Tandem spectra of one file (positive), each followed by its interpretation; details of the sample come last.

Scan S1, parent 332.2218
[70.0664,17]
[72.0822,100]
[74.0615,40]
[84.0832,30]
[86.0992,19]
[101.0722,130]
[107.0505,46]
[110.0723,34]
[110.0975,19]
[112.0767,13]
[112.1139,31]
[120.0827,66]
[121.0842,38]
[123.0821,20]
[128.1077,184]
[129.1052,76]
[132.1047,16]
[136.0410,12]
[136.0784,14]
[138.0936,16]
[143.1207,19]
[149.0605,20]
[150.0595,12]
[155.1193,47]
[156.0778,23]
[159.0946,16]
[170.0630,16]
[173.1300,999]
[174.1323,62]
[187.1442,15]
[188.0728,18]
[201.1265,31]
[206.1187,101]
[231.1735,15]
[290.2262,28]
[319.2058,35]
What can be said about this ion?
C15H30N3O5+; most likely C15H29N3O5 as [M+H]+. No structure assigned. Estimated probability 0.97. tR 2.7 min.
Peak formulas, by exact mass: 72.0822 C4H10N+; 74.0615 C3H8NO+; 101.0722 C4H9N2O+; 107.0505 C7H7O+; 120.0827 C8H10N+; 128.1077 C7H14NO+; 155.1193 C8H15N2O+; 173.1300 C8H17N2O2+; 206.1187 C12H16NO2+
Candidates for C15H29N3O5 [M+H]+, with the chance of each: Thr-Val-Ile, CCC(C)C(NC(=O)C(NC(=O)C(N)C(C)O)C(C)C)C(=O)O 0.19; Thr-Val-Leu, CC(C)CC(NC(=O)C(NC(=O)C(N)C(C)O)C(C)C)C(=O)O 0.17; not listed 0.64

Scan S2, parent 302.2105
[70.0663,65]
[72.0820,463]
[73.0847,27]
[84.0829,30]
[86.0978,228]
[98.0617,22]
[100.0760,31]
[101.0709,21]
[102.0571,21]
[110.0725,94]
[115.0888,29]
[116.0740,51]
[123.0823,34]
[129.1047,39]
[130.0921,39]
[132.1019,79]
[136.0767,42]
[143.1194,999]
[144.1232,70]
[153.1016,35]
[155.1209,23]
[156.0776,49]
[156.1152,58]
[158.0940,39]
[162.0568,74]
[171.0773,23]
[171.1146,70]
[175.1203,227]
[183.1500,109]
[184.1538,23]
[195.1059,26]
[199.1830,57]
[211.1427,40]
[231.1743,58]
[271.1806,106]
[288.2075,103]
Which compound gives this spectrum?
C14H28N3O4+; most likely C14H27N3O4 as [M+H]+. No structure assigned. A better scan would help confirm this. Estimated probability 0.74. tR 2.7 min.
Peak formulas, by exact mass: 70.0663 C4H8N+; 72.0820 C4H10N+; 86.0978 C5H12N+; 110.0725 C5H8N3+; 132.1019 C6H14NO2+; 136.0767 C8H10NO+; 143.1194 C7H15N2O+; 156.0776 C6H10N3O2+; 162.0568 C9H8NO2+; 171.1146 C8H15N2O2+; 183.1500 C10H19N2O+; 199.1830 C11H23N2O+
Candidates for C14H27N3O4 [M+H]+, with the chance of each: Ala-Leu-Val, CC(C)CC(NC(=O)C(C)N)C(=O)NC(C(=O)O)C(C)C 0.09; Ala-Ile-Val, CCC(C)C(NC(=O)C(C)N)C(=O)NC(C(=O)O)C(C)C 0.08; not listed 0.83

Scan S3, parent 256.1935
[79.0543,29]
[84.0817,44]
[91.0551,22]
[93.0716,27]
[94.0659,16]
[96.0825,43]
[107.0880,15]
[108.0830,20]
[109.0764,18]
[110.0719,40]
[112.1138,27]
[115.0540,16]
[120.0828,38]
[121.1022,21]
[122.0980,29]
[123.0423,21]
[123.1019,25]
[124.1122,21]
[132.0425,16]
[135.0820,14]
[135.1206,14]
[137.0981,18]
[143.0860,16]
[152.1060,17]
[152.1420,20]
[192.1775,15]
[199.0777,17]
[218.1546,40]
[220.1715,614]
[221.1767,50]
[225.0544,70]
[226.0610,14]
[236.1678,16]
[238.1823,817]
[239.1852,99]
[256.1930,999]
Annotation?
Best ion formula, uncertain: C14H26NO3+. A better scan would help confirm this. Estimated probability 0.64. tR 2.8 min.
Peak formulas, by exact mass: 84.0817 C5H10N+; 96.0825 C6H10N+; 120.0828 C8H10N+; 220.1715 C14H22NO+; 238.1823 C14H24NO2+; 256.1930 C14H26NO3+ precursor

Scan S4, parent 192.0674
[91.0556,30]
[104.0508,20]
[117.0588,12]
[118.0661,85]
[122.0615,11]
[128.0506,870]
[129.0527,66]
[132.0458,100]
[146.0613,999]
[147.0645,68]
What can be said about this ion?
The ion is C7H14NO3S+. tR 2.8 min.

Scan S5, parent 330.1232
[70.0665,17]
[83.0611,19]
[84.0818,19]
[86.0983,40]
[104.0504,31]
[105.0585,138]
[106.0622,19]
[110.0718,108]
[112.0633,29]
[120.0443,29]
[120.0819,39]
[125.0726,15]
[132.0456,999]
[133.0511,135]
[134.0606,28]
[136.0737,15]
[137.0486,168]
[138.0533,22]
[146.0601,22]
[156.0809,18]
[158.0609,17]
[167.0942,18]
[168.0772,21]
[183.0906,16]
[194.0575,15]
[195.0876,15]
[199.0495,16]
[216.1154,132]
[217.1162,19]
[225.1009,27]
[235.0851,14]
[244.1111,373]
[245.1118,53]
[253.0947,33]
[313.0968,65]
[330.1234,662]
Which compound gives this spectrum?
Best ion formula, uncertain: C15H16N5O4+. A better scan would help confirm this. Estimated probability 0.63. tR 2.8 min.
Peak formulas, by exact mass: 110.0718 C5H8N3+; 132.0456 C8H6NO+; 244.1111 C13H14N3O2+; 313.0968 C15H13N4O4+; 330.1234 C15H16N5O4+ precursor

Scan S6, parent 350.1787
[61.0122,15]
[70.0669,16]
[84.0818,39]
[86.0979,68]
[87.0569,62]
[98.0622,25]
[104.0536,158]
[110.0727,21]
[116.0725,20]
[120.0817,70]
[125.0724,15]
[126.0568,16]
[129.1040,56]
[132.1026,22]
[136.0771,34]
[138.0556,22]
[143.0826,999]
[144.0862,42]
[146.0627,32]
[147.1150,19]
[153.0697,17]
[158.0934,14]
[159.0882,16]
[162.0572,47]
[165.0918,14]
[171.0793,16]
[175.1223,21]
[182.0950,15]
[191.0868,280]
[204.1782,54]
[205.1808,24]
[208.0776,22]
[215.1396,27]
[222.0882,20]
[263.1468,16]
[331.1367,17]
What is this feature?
Tentatively Ser-Met-Leu, CSCCC(NC(=O)C(N)CO)C(=O)NC(CC(C)C)C(=O)O or a related isomer (C14H27N3O5S, [M+H]+). Likely class: Carboxylic acids and derivatives. Estimated probability 0.51. tR 2.9 min.
Peak formulas, by exact mass: 86.0979 C5H12N+; 87.0569 C3H7N2O+; 104.0536 C4H10NS+; 120.0817 C8H10N+; 129.1040 C6H13N2O+; 143.0826 C6H11N2O2+; 162.0572 C6H12NO2S+; 191.0868 C7H15N2O2S+; 204.1782 C11H26NS+
Candidates for C14H27N3O5S [M+H]+, with the chance of each: Ser-Met-Leu, CSCCC(NC(=O)C(N)CO)C(=O)NC(CC(C)C)C(=O)O 0.11; Ser-Met-Ile, CCC(C)C(NC(=O)C(CCSC)NC(=O)C(N)CO)C(=O)O 0.05; not listed 0.84

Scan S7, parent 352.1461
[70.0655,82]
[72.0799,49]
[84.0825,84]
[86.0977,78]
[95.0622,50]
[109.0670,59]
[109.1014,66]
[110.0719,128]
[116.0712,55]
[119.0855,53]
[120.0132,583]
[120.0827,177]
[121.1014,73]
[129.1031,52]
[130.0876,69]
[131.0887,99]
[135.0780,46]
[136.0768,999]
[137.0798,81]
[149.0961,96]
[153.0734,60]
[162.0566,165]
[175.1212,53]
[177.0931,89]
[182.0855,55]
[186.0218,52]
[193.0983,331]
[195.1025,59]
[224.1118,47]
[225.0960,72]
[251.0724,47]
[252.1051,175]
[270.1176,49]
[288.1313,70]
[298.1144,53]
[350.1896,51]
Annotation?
Best ion formula, uncertain: C14H26NO7S+. A better scan would help confirm this. Estimated probability 0.78. tR 3.0 min.
Peak formulas, by exact mass: 70.0655 C4H8N+; 72.0799 C4H10N+; 84.0825 C5H10N+; 86.0977 C5H12N+; 109.1014 C8H13+; 116.0712 C5H10NO2+; 119.0855 C9H11+; 120.0132 C3H6NO2S+; 121.1014 C9H13+; 130.0876 C6H12NO2+; 131.0887 C7H15S+; 136.0768 C8H10NO+; 149.0961 C10H13O+; 153.0734 C9H13S+; 162.0566 C9H8NO2+; 182.0855 C6H16NO3S+; 186.0218 C7H8NO3S+; 251.0724 C13H15O3S+; 270.1176 C13H20NO3S+; 298.1144 C14H20NO4S+

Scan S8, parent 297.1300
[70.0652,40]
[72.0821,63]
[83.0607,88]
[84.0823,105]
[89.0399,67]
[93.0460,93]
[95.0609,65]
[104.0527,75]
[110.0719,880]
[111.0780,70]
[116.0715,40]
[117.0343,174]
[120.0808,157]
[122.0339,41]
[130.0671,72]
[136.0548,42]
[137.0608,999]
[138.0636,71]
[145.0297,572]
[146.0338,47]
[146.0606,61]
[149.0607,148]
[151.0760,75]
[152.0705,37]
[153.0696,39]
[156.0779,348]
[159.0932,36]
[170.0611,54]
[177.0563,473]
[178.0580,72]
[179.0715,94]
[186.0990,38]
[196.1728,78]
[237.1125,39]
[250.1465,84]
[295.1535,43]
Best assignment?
Tentatively H-Met-Phe-OH, CSCCC(N)C(=O)NC(Cc1ccccc1)C(=O)O or a related isomer (C14H20N2O3S, [M+H]+). A better scan would help confirm this. Estimated probability 0.63. tR 3.0 min.
Peak formulas, by exact mass: 70.0652 C4H8N+; 72.0821 C4H10N+; 83.0607 C4H7N2+; 84.0823 C5H10N+; 89.0399 C7H5+; 93.0460 C5H5N2+; 95.0609 C5H7N2+; 104.0527 C4H10NS+; 116.0715 C5H10NO2+; 117.0343 C8H5O+; 120.0808 C8H10N+; 137.0608 C8H9O2+; 145.0297 C9H5O2+; 146.0606 C9H8NO+; 149.0607 C9H9O2+; 151.0760 C9H11O2+; 170.0611 C11H8NO+; 179.0715 C10H11O3+; 250.1465 C14H20NO3+
Candidates for C14H20N2O3S [M+H]+, with the chance of each: H-Met-Phe-OH, CSCCC(N)C(=O)NC(Cc1ccccc1)C(=O)O 0.38; not listed 0.62

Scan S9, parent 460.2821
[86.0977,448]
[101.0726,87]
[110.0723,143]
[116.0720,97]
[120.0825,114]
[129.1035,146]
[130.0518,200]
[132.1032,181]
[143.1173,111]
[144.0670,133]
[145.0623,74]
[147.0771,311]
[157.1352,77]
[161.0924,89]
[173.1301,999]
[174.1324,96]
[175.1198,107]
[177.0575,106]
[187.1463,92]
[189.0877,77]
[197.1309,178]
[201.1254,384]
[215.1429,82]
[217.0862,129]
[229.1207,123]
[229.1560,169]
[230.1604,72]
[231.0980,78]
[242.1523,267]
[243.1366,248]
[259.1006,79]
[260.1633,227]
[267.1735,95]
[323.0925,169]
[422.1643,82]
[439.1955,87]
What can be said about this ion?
C20H38N5O7+; most likely C20H37N5O7 as [M+H]+. No structure assigned. Estimated probability 0.87. tR 3.0 min.
Peak formulas, by exact mass: 86.0977 C5H12N+; 101.0726 C4H9N2O+; 110.0723 C5H8N3+; 116.0720 C5H10NO2+; 120.0825 C8H10N+; 129.1035 C6H13N2O+; 130.0518 C5H8NO3+; 132.1032 C6H14NO2+; 143.1173 C7H15N2O+; 144.0670 C6H10NO3+; 145.0623 C5H9N2O3+; 147.0771 C5H11N2O3+; 157.1352 C8H17N2O+; 161.0924 C6H13N2O3+; 173.1301 C8H17N2O2+; 175.1198 C6H15N4O2+; 189.0877 C7H13N2O4+; 215.1429 C15H19O+; 217.0862 C13H13O3+; 229.1560 C11H21N2O3+; 231.0980 C9H15N2O5+; 260.1633 C11H22N3O4+

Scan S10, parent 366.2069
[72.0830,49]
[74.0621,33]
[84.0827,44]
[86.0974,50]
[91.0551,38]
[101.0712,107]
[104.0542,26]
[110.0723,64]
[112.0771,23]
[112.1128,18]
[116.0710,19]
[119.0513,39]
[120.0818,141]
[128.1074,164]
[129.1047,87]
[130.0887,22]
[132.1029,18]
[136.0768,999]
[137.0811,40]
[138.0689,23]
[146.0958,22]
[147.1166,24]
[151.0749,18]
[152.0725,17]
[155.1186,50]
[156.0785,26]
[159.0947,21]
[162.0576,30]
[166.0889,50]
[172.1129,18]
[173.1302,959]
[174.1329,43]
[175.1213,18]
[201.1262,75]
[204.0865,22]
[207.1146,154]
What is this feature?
C18H28N3O5+; most likely C18H27N3O5 as [M+H]+. No structure assigned. Estimated probability 0.98. tR 3.0 min.
Peak formulas, by exact mass: 84.0827 C5H10N+; 86.0974 C5H12N+; 101.0712 C4H9N2O+; 110.0723 C5H8N3+; 120.0818 C8H10N+; 128.1074 C7H14NO+; 136.0768 C8H10NO+; 155.1186 C8H15N2O+; 173.1302 C8H17N2O2+; 207.1146 C11H15N2O2+
Candidates for C18H27N3O5 [M+H]+, with the chance of each: Ala-Tyr-Leu, CC(C)CC(NC(=O)C(Cc1ccc(O)cc1)NC(=O)C(C)N)C(=O)O 0.05; Ala-Tyr-Ile, CCC(C)C(NC(=O)C(Cc1ccc(O)cc1)NC(=O)C(C)N)C(=O)O 0.04; Tyr-Ala-Leu, CC(C)CC(NC(=O)C(C)NC(=O)C(N)Cc1ccc(O)cc1)C(=O)O 0.04; not listed 0.87

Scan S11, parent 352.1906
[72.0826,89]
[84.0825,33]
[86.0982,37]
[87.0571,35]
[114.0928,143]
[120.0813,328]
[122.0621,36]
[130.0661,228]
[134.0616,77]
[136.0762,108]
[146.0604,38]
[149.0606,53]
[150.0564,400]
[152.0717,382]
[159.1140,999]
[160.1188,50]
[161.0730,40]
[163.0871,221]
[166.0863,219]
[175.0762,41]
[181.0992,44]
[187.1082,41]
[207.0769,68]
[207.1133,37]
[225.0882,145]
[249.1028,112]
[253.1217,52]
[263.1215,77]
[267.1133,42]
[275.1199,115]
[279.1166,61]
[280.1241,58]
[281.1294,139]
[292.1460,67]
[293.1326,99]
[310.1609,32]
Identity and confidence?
Tentatively Ser-Val-Phe, CC(C)C(NC(=O)C(N)CO)C(=O)NC(Cc1ccccc1)C(=O)O or a related isomer (C17H25N3O5, [M+H]+). Estimated probability 0.51. tR 3.0 min.
Peak formulas, by exact mass: 72.0826 C4H10N+; 114.0928 C6H12NO+; 120.0813 C8H10N+; 130.0661 C9H8N+; 134.0616 C8H8NO+; 136.0762 C8H10NO+; 149.0606 C9H9O2+; 150.0564 C8H8NO2+; 152.0717 C8H10NO2+; 159.1140 C7H15N2O2+; 163.0871 C9H11N2O+; 166.0863 C9H12NO2+; 175.0762 C11H11O2+; 181.0992 C9H13N2O2+; 187.1082 C8H15N2O3+; 207.0769 C10H11N2O3+; 225.0882 C10H13N2O4+; 249.1028 C16H13N2O+; 267.1133 C16H15N2O2+; 281.1294 C17H17N2O2+
Candidates for C17H25N3O5 [M+H]+, with the chance of each: Val-Ser-Phe, CC(C)C(N)C(=O)NC(CO)C(=O)NC(Cc1ccccc1)C(=O)O 0.15; Ser-Val-Phe, CC(C)C(NC(=O)C(N)CO)C(=O)NC(Cc1ccccc1)C(=O)O 0.06; not listed 0.79

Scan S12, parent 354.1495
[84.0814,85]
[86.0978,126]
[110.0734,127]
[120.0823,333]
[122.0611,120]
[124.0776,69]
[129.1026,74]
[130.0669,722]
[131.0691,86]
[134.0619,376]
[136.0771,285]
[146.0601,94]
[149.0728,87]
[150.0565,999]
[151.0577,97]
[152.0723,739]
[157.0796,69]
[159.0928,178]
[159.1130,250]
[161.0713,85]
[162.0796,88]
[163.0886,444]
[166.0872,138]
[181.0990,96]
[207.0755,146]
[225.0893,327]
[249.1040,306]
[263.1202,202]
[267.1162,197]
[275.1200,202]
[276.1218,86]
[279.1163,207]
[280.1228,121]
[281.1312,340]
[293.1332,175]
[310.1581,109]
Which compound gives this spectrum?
C19H20N3O4+; most likely C19H19N3O4 as [M+H]+. No structure assigned. Estimated probability 0.85. tR 3.0 min.
Peak formulas, by exact mass: 84.0814 C5H10N+; 86.0978 C5H12N+; 120.0823 C8H10N+; 122.0611 C7H8NO+; 124.0776 C7H10NO+; 129.1026 C6H13N2O+; 130.0669 C9H8N+; 134.0619 C8H8NO+; 136.0771 C8H10NO+; 146.0601 C9H8NO+; 149.0728 C8H9N2O+; 150.0565 C8H8NO2+; 152.0723 C8H10NO2+; 159.0928 C10H11N2+; 161.0713 C9H9N2O+; 163.0886 C9H11N2O+; 166.0872 C9H12NO2+; 181.0990 C9H13N2O2+; 207.0755 C10H11N2O3+; 249.1040 C16H13N2O+; 263.1202 C17H15N2O+; 267.1162 C16H15N2O2+; 275.1200 C18H15N2O+; 279.1163 C17H15N2O2+; 281.1312 C17H17N2O2+; 310.1581 C18H20N3O2+
Candidates for C19H19N3O4 [M+H]+, with the chance of each: Cc1ncc(CO)c(C2NC(C(=O)O)Cc3c2[nH]c2ccccc32)c1O 0.46; Cc1ncc(CO)c(C=NC(Cc2c[nH]c3ccccc23)C(=O)O)c1O 0.09; O=C(O)C1=CC(=CC=NC(Cc2c[nH]c3ccccc23)C(=O)O)CCN1 0.03; not listed 0.42

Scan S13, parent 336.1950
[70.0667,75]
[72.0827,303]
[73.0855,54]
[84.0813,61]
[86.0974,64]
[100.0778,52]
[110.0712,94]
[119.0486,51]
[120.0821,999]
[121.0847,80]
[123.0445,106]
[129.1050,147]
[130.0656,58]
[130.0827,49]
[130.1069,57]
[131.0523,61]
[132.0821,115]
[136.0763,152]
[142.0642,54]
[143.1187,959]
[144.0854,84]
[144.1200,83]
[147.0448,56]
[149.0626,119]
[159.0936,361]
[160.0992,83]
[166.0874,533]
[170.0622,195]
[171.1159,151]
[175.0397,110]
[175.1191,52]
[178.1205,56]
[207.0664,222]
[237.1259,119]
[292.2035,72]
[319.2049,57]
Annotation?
Tentatively Ala-Val-Phe, CC(N)C(=O)NC(C(=O)NC(Cc1ccccc1)C(=O)O)C(C)C or a related isomer (C17H25N3O4, [M+H]+). Estimated probability 0.52. tR 3.0 min.
Peak formulas, by exact mass: 70.0667 C4H8N+; 72.0827 C4H10N+; 84.0813 C5H10N+; 86.0974 C5H12N+; 110.0712 C5H8N3+; 119.0486 C8H7O+; 120.0821 C8H10N+; 123.0445 C7H7O2+; 130.0656 C9H8N+; 132.0821 C9H10N+; 136.0763 C8H10NO+; 142.0642 C10H8N+; 143.1187 C7H15N2O+; 147.0448 C9H7O2+; 159.0936 C10H11N2+; 166.0874 C9H12NO2+; 170.0622 C11H8NO+; 171.1159 C13H15+; 175.0397 C10H7O3+; 207.0664 C11H11O4+; 292.2035 C16H26N3O2+
Candidates for C17H25N3O4 [M+H]+, with the chance of each: Gly-Leu-Phe, CC(C)CC(NC(=O)CN)C(=O)NC(Cc1ccccc1)C(=O)O 0.14; Ala-Val-Phe, CC(N)C(=O)NC(C(=O)NC(Cc1ccccc1)C(=O)O)C(C)C 0.06; Val-Ala-Phe, CC(NC(=O)C(N)C(C)C)C(=O)NC(Cc1ccccc1)C(=O)O 0.06; Leu-Gly-Phe, CC(C)CC(N)C(=O)NCC(=O)NC(Cc1ccccc1)C(=O)O 0.03; not listed 0.71

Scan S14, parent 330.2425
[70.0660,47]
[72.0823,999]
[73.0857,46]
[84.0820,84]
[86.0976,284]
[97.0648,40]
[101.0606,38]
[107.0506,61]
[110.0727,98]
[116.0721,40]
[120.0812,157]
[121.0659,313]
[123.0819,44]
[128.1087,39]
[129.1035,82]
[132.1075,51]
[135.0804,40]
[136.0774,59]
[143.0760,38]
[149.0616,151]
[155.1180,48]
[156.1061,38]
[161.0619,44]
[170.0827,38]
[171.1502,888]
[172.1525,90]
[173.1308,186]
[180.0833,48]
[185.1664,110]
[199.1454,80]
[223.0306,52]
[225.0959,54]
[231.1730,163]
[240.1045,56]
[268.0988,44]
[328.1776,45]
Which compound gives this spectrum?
C16H32N3O4+; most likely C16H31N3O4 as [M+H]+. No structure assigned. A better scan would help confirm this. Estimated probability 0.73. tR 3.1 min.
Peak formulas, by exact mass: 70.0660 C4H8N+; 72.0823 C4H10N+; 84.0820 C5H10N+; 86.0976 C5H12N+; 97.0648 C6H9O+; 107.0506 C7H7O+; 120.0812 C8H10N+; 121.0659 C8H9O+; 123.0819 C8H11O+; 129.1035 C6H13N2O+; 136.0774 C8H10NO+; 149.0616 C9H9O2+; 155.1180 C8H15N2O+; 171.1502 C9H19N2O+; 173.1308 C13H17+; 185.1664 C10H21N2O+; 199.1454 C10H19N2O2+

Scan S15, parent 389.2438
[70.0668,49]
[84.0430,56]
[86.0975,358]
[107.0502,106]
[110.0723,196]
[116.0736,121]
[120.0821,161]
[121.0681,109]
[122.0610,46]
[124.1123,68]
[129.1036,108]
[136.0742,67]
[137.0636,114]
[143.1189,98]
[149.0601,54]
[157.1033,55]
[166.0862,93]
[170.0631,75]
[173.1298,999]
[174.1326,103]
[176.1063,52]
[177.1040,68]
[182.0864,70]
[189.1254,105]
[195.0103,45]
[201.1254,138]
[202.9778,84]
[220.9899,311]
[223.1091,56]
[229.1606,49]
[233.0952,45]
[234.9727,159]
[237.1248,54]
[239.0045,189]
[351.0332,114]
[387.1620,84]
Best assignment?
Best ion formula, uncertain: C17H33N4O6+. Estimated probability 0.69. tR 3.1 min.
Peak formulas, by exact mass: 70.0668 C4H8N+; 86.0975 C5H12N+; 107.0502 C7H7O+; 110.0723 C5H8N3+; 120.0821 C8H10N+; 122.0610 C7H8NO+; 124.1123 C8H14N+; 129.1036 C6H13N2O+; 143.1189 C7H15N2O+; 149.0601 C9H9O2+; 166.0862 C9H12NO2+; 173.1298 C8H17N2O2+; 176.1063 C11H14NO+; 177.1040 C10H13N2O+

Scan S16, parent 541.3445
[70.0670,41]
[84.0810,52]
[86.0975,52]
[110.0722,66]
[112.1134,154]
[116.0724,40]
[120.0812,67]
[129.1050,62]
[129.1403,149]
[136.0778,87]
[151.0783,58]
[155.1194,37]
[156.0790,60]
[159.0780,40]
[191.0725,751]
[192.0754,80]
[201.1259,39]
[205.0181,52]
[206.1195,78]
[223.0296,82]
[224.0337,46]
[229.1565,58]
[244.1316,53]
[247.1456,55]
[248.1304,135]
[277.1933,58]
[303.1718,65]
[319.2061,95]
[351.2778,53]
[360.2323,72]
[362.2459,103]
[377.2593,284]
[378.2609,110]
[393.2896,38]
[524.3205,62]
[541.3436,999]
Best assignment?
C30H45N4O5+; most likely C30H44N4O5 as [M+H]+. No structure assigned. Estimated probability 0.85. tR 3.1 min.
Peak formulas, by exact mass: 70.0670 C4H8N+; 84.0810 C5H10N+; 86.0975 C5H12N+; 110.0722 C5H8N3+; 112.1134 C7H14N+; 116.0724 C5H10NO2+; 120.0812 C8H10N+; 129.1403 C7H17N2+; 136.0778 C8H10NO+; 155.1194 C8H15N2O+; 159.0780 C6H11N2O3+; 206.1195 C12H16NO2+; 248.1304 C14H18NO3+; 319.2061 C23H27O+; 541.3436 C30H45N4O5+ precursor

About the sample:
Organism: Mus musculus
Acquired on: maXis
Preparation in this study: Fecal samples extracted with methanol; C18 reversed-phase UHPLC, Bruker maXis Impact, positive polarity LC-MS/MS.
Material: feces
Extract: methanol
Method: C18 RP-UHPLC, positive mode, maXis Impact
Title: SEED Mouse Fecal
Accession: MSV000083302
